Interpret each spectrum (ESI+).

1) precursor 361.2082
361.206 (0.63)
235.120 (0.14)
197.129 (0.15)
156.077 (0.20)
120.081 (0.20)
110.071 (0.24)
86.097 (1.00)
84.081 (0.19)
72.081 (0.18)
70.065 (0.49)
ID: Ion formula probably C15H29N4O6+. This spectrum alone may not be enough to confirm it. Observed at 2.4 min.
Fragment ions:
70.065 = C4H8N+
72.081 = C4H10N+
84.081 = C5H10N+
86.097 = C5H12N+
110.071 = C5H8N3+
120.081 = C8H10N+
156.077 = C6H10N3O2+
197.129 = C10H17N2O2+
235.120 = C13H17NO3+•
361.206 = precursor
Chance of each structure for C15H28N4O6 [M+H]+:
CC(C)C(NC(=O)C(CO)NC(=O)C(NC(=O)CN)C(C)C)C(=O)O (in silico), p=0.11
other, p=0.89

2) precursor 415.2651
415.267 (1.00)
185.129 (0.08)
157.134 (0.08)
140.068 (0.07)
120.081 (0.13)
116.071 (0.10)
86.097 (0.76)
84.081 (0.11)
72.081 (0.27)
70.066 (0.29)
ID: Low-mass fragments fit 157.134 C8H17N2O+, 120.081 C8H10N+, 116.071 C5H10NO2+, 86.097 C5H12N+, 84.081 C5H10N+, 72.081 C4H10N+, 70.066 C4H8N+. Observed at 2.5 min.

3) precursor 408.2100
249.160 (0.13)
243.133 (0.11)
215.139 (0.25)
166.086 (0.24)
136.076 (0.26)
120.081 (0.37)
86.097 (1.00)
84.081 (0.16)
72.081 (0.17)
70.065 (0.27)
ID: Tentatively Glu-Ile-Phe, CCC(C)C(NC(=O)C(N)CCC(=O)O)C(=O)NC(Cc1ccccc1)C(=O)O or a related isomer (C20H29N3O6, [M+H]+). Likely class: Polypeptides. Observed at 2.5 min.
Fragment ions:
70.065 = C4H8N+
72.081 = C4H10N+
84.081 = C5H10N+
86.097 = C5H12N+
120.081 = C8H10N+
136.076 = C8H10NO+
166.086 = C9H12NO2+
215.139 = C10H19N2O3+
243.133 = C11H19N2O4+
249.160 = C14H21N2O2+
Chance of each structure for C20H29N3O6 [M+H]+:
Glu-Phe-Ile, CCC(C)C(NC(=O)C(Cc1ccccc1)NC(=O)C(N)CCC(=O)O)C(=O)O, p=0.10
Glu-Ile-Phe, CCC(C)C(NC(=O)C(N)CCC(=O)O)C(=O)NC(Cc1ccccc1)C(=O)O, p=0.07
other, p=0.83

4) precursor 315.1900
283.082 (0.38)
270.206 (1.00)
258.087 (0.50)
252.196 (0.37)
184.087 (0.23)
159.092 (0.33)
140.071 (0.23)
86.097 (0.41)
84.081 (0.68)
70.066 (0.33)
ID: Low-mass fragments fit 86.097 C5H12N+, 84.081 C5H10N+, 70.066 C4H8N+. Observed at 2.6 min.

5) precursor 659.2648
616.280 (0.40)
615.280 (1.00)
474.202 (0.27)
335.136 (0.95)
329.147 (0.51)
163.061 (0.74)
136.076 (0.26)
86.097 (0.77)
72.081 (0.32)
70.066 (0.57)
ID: Ion C33H40N4NaO9+, likely [M+Na]+ of C33H40N4O9; structure open. Another ion of the same compound would help confirm this. Observed at 2.6 min.
Fragment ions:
70.066 = C4H8N+
72.081 = C4H10N+
86.097 = C5H12N+
136.076 = C8H10NO+
615.280 = C32H40N4NaO7+

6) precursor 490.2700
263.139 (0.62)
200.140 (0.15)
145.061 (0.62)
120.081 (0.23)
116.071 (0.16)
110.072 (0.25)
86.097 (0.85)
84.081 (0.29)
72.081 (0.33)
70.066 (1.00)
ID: Low-mass fragments fit 120.081 C8H10N+, 116.071 C5H10NO2+, 86.097 C5H12N+, 84.081 C5H10N+, 72.081 C4H10N+, 70.066 C4H8N+. Observed at 2.7 min.

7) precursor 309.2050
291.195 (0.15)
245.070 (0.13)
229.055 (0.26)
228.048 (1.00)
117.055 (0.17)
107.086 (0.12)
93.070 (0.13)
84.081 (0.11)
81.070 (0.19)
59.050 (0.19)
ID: Losses from the precursor: H2O to 291.195. Low-mass fragments fit 117.055 C5H9O3+, 107.086 C8H11+, 93.070 C7H9+, 84.081 C5H10N+, 81.070 C6H9+, 59.050 C3H7O+. Observed at 2.7 min.

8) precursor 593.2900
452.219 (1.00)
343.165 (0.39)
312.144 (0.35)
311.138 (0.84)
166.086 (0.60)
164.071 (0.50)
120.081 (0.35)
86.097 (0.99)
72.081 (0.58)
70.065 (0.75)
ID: Low-mass fragments fit 120.081 C8H10N+, 86.097 C5H12N+, 72.081 C4H10N+, 70.065 C4H8N+. Observed at 2.8 min.

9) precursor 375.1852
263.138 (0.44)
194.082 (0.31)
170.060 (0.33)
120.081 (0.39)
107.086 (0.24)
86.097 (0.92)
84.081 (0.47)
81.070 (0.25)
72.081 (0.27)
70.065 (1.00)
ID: Low-mass fragments fit 120.081 C8H10N+, 107.086 C8H11+, 86.097 C5H12N+, 84.081 C5H10N+, 81.070 C6H9+, 72.081 C4H10N+, 70.065 C4H8N+. Observed at 2.8 min.

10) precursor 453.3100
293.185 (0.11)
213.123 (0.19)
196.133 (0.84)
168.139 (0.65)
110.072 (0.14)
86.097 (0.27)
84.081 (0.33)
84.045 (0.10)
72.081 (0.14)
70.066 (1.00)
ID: Low-mass fragments fit 86.097 C5H12N+, 84.081 C5H10N+, 84.045 C4H6NO+, 72.081 C4H10N+, 70.066 C4H8N+. Ranked ion formulas (unconfirmed): C28H41N2O3+ (score 0.29, explains 80%). Observed at 3.0 min.

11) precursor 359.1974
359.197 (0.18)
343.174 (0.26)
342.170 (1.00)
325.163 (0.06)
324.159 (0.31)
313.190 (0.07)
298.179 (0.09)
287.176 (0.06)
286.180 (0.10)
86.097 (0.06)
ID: Ion C20H27N2O4+, likely [M+H]+ of C20H26N2O4; structure open. Observed at 3.0 min.
Fragment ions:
86.097 = C5H12N+
286.180 = C18H24NO2+
287.176 = C17H23N2O2+
298.179 = C19H24NO2+
313.190 = C19H25N2O2+
324.159 = C20H22NO3+
342.170 = C20H24NO4+
359.197 = precursor
Chance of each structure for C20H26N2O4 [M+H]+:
O=C(O)CCCCCCCC1NC(C(=O)O)Cc2c1[nH]c1ccccc21 (in silico), p=0.17
other, p=0.83

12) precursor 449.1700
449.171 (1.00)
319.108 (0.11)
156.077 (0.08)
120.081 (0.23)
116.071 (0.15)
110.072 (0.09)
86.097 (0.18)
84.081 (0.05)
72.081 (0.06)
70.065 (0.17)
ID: Low-mass fragments fit 120.081 C8H10N+, 116.071 C5H10NO2+, 86.097 C5H12N+, 84.081 C5H10N+, 72.081 C4H10N+, 70.065 C4H8N+. Ranked ion formulas (unconfirmed): C25H25N2O6+ (score 0.21, explains 88%). Observed at 3.0 min.

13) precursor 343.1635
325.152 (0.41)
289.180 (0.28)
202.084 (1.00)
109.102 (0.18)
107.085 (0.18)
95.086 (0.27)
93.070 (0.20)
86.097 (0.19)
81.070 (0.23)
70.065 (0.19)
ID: Ion C17H24N2NaO4+, likely [M+Na]+ of C17H24N2O4; structure open. Another ion of the same compound would help confirm this. Observed at 3.1 min.
Fragment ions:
70.065 = C4H8N+
81.070 = C6H9+
86.097 = C5H12N+
93.070 = C7H9+
95.086 = C7H11+
107.085 = C8H11+
109.102 = C8H13+
202.084 = C10H13NNaO2+
325.152 = C17H22N2NaO3+

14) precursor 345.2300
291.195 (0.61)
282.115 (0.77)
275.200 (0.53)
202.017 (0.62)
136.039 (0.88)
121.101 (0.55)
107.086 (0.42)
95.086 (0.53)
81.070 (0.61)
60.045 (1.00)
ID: Low-mass fragments fit 121.101 C9H13+, 107.086 C8H11+, 95.086 C7H11+, 81.070 C6H9+, 60.045 C2H6NO+. Observed at 3.1 min.

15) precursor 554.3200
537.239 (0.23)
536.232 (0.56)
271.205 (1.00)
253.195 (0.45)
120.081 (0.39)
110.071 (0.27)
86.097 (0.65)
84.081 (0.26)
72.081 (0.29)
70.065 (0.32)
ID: Low-mass fragments fit 120.081 C8H10N+, 86.097 C5H12N+, 84.081 C5H10N+, 72.081 C4H10N+, 70.065 C4H8N+. Observed at 3.2 min.

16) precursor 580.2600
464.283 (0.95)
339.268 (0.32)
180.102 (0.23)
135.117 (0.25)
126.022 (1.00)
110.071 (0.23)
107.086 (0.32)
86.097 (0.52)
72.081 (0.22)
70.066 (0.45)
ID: Ion C26H46NO9S2+, likely [M+H]+ of C26H45NO9S2; structure open. Observed at 3.3 min.
Fragment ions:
70.066 = C4H8N+
72.081 = C4H10N+
86.097 = C5H12N+
107.086 = C8H11+
126.022 = C2H8NO3S+
135.117 = C10H15+
180.102 = C10H14NO2+
339.268 = C24H35O+
Chance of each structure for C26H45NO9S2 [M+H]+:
taurodeoxycholic acid 3-sulfate, CC(CCC(=O)NCCS(=O)(=O)O)C1CCC2C3CCC4CC(OS(=O)(=O)O)CCC4(C)C3CC(O)C12C, p=0.10
other, p=0.90

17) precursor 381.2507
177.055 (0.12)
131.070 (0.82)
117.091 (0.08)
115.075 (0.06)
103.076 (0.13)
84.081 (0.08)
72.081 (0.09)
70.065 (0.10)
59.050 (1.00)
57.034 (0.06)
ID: Low-mass fragments fit 84.081 C5H10N+, 72.081 C4H10N+, 70.065 C4H8N+, 59.050 C3H7O+, 57.034 C3H5O+. Observed at 3.3 min.

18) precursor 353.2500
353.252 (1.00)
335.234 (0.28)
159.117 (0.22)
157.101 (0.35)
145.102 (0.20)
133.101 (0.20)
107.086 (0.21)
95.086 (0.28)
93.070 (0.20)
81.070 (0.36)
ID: Low-mass fragments fit 159.117 C12H15+, 157.101 C12H13+, 145.102 C11H13+, 133.101 C10H13+, 107.086 C8H11+, 95.086 C7H11+, 93.070 C7H9+, 81.070 C6H9+. Observed at 3.4 min.

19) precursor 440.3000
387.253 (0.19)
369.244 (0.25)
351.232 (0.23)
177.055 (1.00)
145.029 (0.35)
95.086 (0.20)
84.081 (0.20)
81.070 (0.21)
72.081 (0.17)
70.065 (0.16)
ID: Ion formula probably C24H42NO6+. This scan alone may not settle the call. Observed at 3.5 min.
Fragment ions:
81.070 = C6H9+
95.086 = C7H11+
145.029 = C9H5O2+
177.055 = C10H9O3+
351.232 = C24H31O2+
369.244 = C24H33O3+
387.253 = C24H35O4+

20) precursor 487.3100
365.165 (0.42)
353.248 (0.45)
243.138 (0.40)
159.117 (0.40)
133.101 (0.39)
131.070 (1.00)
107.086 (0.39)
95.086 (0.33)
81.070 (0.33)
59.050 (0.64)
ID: Low-mass fragments fit 159.117 C12H15+, 133.101 C10H13+, 107.086 C8H11+, 95.086 C7H11+, 81.070 C6H9+, 59.050 C3H7O+. Observed at 3.5 min.

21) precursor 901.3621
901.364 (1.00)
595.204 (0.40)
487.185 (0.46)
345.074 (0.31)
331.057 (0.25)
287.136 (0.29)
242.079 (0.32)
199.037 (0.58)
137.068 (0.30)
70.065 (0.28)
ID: Low-mass fragments fit 70.065 C4H8N+. Observed at 3.5 min.

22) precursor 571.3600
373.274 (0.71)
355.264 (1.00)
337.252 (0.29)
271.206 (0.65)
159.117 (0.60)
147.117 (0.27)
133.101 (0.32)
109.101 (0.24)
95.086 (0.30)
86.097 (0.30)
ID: Low-mass fragments fit 159.117 C12H15+, 147.117 C11H15+, 133.101 C10H13+, 109.101 C8H13+, 95.086 C7H11+, 86.097 C5H12N+. Observed at 3.5 min.

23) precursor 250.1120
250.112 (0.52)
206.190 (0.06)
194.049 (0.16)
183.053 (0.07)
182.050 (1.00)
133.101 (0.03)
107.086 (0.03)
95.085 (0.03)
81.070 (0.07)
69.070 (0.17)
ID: Tentatively N-(3-methylbut-2-enyl)-2-methylsulfanyl-7H-purin-6-amine, CSc1nc(NCC=C(C)C)c2[nH]cnc2n1 (C11H15N5S, [M+H]+). Observed at 3.6 min.
Fragment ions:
69.070 = C5H9+
81.070 = C6H9+
182.050 = C6H8N5S+
194.049 = C7H8N5S+
250.112 = precursor
Chance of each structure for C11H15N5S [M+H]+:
N-(3-methylbut-2-enyl)-2-methylsulfanyl-7H-purin-6-amine, CSc1nc(NCC=C(C)C)c2[nH]cnc2n1, p=0.59
other, p=0.41

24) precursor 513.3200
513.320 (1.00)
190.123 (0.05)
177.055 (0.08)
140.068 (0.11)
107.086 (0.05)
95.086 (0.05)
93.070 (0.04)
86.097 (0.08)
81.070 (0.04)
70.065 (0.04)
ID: Low-mass fragments fit 107.086 C8H11+, 95.086 C7H11+, 93.070 C7H9+, 86.097 C5H12N+, 81.070 C6H9+, 70.065 C4H8N+. Observed at 3.6 min.

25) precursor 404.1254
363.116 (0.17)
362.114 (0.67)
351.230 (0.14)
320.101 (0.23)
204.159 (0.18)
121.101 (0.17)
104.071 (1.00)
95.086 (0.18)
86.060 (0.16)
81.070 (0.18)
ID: Losses from the precursor: C2H2O to 362.114. Low-mass fragments fit 121.101 C9H13+, 104.071 C4H10NO2+, 95.086 C7H11+, 86.060 C4H8NO+, 81.070 C6H9+. Observed at 3.7 min.

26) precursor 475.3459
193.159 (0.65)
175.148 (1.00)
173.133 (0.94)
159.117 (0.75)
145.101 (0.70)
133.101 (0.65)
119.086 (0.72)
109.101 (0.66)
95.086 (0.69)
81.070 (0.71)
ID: Low-mass fragments fit 173.133 C13H17+, 159.117 C12H15+, 145.101 C11H13+, 133.101 C10H13+, 119.086 C9H11+, 109.101 C8H13+, 95.086 C7H11+, 81.070 C6H9+. Ranked ion formulas (unconfirmed): C26H51O5S+ (score 0.11, explains 100%). Observed at 3.9 min.

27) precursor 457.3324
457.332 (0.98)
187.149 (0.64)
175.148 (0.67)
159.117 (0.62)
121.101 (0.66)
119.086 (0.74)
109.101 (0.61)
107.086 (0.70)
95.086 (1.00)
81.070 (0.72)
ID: Low-mass fragments fit 159.117 C12H15+, 121.101 C9H13+, 119.086 C9H11+, 109.101 C8H13+, 107.086 C8H11+, 95.086 C7H11+, 81.070 C6H9+. Observed at 3.9 min.

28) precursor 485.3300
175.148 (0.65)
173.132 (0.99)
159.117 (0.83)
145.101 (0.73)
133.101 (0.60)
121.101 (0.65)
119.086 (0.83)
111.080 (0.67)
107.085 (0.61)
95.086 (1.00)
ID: Ion C30H45O5+, likely [M+H]+ of C30H44O5; structure open. Observed at 4.0 min.
Fragment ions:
95.086 = C7H11+
107.085 = C8H11+
111.080 = C7H11O+
119.086 = C9H11+
121.101 = C9H13+
133.101 = C10H13+
145.101 = C11H13+
159.117 = C12H15+
173.132 = C13H17+
175.148 = C13H19+

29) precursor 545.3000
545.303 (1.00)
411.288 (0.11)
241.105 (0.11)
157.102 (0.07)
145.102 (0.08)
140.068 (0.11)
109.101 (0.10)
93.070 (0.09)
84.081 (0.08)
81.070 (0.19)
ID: Low-mass fragments fit 157.102 C12H13+, 145.102 C11H13+, 109.101 C8H13+, 93.070 C7H9+, 84.081 C5H10N+, 81.070 C6H9+. Observed at 4.1 min.

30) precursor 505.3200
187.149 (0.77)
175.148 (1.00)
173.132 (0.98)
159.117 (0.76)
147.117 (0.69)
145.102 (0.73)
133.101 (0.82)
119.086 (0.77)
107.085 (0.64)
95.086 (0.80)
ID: Low-mass fragments fit 173.132 C13H17+, 159.117 C12H15+, 147.117 C11H15+, 145.102 C11H13+, 133.101 C10H13+, 119.086 C9H11+, 107.085 C8H11+, 95.086 C7H11+. Observed at 4.3 min.

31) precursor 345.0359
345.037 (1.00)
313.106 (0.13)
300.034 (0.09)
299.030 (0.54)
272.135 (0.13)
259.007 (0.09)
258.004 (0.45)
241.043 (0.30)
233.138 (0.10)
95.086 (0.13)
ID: Ion C16H13N2O3S2+, likely [M+H]+ of C16H12N2O3S2; structure open. Observed at 4.3 min.
Fragment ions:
241.043 = C13H9N2OS+
258.004 = C13H8NOS2+
299.030 = C15H11N2OS2+
345.037 = precursor
Chance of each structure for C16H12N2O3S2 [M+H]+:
O=C(O)C1CSC(C2=NC3=CC(C=c4cc(O)ccc4=C3)S2)=N1, p=0.08
COc1ccc2c(ccc3nc(C4=NC(C(=O)O)CS4)sc32)c1 (in silico), p=0.05
other, p=0.87

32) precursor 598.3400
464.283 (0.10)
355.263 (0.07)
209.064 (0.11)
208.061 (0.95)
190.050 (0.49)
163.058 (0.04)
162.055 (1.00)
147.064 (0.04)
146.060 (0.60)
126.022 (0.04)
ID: Ranked ion formulas (unconfirmed): C31H52NO8S+ (score 0.21, explains 97%). Observed at 4.4 min.

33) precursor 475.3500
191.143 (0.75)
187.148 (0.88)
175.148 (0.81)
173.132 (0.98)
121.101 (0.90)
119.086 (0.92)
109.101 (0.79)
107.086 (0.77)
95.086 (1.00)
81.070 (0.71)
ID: Low-mass fragments fit 173.132 C13H17+, 121.101 C9H13+, 119.086 C9H11+, 109.101 C8H13+, 107.086 C8H11+, 95.086 C7H11+, 81.070 C6H9+. Ranked ion formulas (unconfirmed): C28H47N2O4+ (score 0.14, explains 100%). Observed at 4.4 min.

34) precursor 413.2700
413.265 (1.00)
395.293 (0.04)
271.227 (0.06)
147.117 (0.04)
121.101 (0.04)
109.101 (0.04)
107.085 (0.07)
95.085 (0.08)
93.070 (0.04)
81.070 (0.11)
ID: Low-mass fragments fit 147.117 C11H15+, 121.101 C9H13+, 109.101 C8H13+, 107.085 C8H11+, 95.085 C7H11+, 93.070 C7H9+, 81.070 C6H9+. Ranked ion formulas (unconfirmed): C26H37O4+ (score 0.36, explains 91%); C27H33N4+ (score 0.10, explains 89%); C23H41O4S+ (score 0.09, explains 91%). Observed at 4.5 min.

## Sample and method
Organism: Mus musculus
MS platform: Q Exactive
Study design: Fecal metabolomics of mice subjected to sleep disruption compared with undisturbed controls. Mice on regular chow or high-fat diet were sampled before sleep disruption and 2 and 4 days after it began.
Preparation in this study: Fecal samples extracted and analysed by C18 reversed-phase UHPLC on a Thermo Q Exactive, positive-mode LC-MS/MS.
Sample: treatment: control (no sleep disruption); latitude and longitude as deposited: 42.06 N, 87.67 W; medium: regular chow diet; strain: C57BL/6N; material: feces; method: C18 RP UHPLC, Q Exactive, positive mode; time: day 2 of sleep disruption
Title: ONR MouseStudy
Keywords: Sleep Disruption
